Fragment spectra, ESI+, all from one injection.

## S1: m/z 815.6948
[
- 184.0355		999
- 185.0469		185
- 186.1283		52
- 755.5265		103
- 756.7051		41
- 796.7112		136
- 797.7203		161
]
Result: Best ion formula, uncertain: C47H94N2O6P+. The selected precursor is its M+2 isotope peak. It comes off at 1401 s.

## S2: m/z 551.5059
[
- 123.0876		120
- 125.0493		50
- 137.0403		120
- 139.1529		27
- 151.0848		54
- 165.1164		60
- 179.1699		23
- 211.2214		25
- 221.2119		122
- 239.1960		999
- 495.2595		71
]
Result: Composition C35H67O4+; not identified further. This scan alone may not settle the call. Much of the strong signal is not assigned to this ion. It comes off at 1400 s.

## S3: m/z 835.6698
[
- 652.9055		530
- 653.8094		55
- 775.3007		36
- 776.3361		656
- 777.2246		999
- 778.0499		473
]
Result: Best ion formula, uncertain: C47H93N2NaO6P+. This scan alone may not settle the call. Much of the strong signal is not assigned to this ion. It comes off at 1401 s.

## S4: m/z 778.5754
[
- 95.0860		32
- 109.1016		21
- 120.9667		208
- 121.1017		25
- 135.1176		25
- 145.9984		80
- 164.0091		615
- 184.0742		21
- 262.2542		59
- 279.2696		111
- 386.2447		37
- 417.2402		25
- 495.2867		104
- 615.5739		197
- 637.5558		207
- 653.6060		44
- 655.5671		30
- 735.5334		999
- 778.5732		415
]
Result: C43H82NNaO7P+; most likely C43H82NO7P as [M+Na]+. No structure assigned. Likely class: Glycerophospholipids. It comes off at 1398 s.
Peaks:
778.5732 C43H82NNaO7P+ (precursor)
735.5334 C41H77NaO7P+
637.5558 C41H74NaO3+
615.5739 C41H75O3+
495.2867 C25H45NaO6P+
279.2696 C19H35O+
262.2542 C18H32N+
164.0091 C2H8NNaO4P+
145.9984 C2H6NNaO3P+

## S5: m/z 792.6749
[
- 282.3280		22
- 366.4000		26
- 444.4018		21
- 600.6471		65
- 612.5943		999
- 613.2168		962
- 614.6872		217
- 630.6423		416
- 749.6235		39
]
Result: A weak lead: HexCer 42:2;O2, C48H91NO8, [M+H-H2O]+. It comes off at 1418 s.

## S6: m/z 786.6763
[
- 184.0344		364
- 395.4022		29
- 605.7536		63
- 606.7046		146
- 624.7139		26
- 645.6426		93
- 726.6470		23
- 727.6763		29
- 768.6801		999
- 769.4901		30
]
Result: Best ion formula, uncertain: C46H90NO8+. The selected precursor is its M+2 isotope peak. It comes off at 1424 s.

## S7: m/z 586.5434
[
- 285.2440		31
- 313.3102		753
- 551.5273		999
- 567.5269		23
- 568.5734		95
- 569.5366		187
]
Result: Best ion formula, uncertain: C35H72NO5+. It comes off at 1402 s.

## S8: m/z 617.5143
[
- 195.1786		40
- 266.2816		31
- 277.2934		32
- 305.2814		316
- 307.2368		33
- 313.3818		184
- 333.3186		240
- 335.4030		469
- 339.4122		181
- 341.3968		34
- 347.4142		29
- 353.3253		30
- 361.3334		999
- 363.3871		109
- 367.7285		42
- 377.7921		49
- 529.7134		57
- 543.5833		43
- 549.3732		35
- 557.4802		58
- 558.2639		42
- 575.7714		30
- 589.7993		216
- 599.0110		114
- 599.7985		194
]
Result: Composition C37H70NaO5+; not identified further. This ion alone may not settle the call. It comes off at 1414 s.

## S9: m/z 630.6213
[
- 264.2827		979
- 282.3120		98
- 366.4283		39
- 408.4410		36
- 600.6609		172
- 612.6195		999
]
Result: Composition C42H80NO2+; not identified further. This scan alone may not settle the call. It comes off at 1419 s.

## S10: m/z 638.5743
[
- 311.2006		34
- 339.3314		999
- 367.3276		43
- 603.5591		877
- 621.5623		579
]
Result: Best ion formula, uncertain: C39H76NO5+. This scan alone may not settle the call. Much of the strong signal is not assigned to this ion. It comes off at 1409 s.

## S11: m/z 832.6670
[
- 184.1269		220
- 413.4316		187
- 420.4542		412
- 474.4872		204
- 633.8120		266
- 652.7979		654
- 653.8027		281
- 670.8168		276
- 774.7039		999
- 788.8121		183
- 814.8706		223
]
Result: Best ion formula, uncertain: C48H91NNaO8+. This ion alone may not settle the call. It comes off at 1416 s.

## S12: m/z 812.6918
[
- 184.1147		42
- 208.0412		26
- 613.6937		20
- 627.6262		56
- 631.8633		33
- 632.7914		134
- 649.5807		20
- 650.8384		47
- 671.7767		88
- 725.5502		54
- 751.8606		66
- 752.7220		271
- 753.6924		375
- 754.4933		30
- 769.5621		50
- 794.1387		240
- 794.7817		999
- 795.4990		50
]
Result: Best ion formula, uncertain: C48H92NO8+. The selected precursor is its M+2 isotope peak. It comes off at 1421 s.

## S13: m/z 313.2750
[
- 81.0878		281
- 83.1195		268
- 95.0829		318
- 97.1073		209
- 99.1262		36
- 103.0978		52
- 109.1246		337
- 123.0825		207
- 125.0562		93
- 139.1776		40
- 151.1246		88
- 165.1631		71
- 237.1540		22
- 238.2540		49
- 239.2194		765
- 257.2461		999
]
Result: Composition C19H37O3+; not identified further. This scan alone may not settle the call. Much of the strong signal is not assigned to this ion. It comes off at 1404 s.

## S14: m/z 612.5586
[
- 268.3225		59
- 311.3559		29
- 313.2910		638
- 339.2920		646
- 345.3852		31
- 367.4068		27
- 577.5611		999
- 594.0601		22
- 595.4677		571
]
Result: Best ion formula, uncertain: C37H74NO5+. It comes off at 1404 s.

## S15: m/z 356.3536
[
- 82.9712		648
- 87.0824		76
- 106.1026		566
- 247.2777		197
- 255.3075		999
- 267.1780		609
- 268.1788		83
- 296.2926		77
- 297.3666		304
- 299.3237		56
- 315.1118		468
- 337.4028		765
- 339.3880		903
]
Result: Best ion formula, uncertain: C22H46NO2+. Much of the strong signal is not assigned to this ion. It comes off at 1404 s.

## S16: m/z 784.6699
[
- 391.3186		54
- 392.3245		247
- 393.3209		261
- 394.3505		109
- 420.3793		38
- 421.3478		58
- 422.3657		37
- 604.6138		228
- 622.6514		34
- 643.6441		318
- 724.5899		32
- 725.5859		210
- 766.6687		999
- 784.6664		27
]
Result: Best ion formula, uncertain: C46H90NO8+. It comes off at 1420 s.

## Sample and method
Sample origin: Homo sapiens
Mass spectrometer: LTQ Orbitrap Velos
Sample: material: cells; strain: HEK293T; treatment: viral protein NSP12 plasmid; time: 48 h
Title: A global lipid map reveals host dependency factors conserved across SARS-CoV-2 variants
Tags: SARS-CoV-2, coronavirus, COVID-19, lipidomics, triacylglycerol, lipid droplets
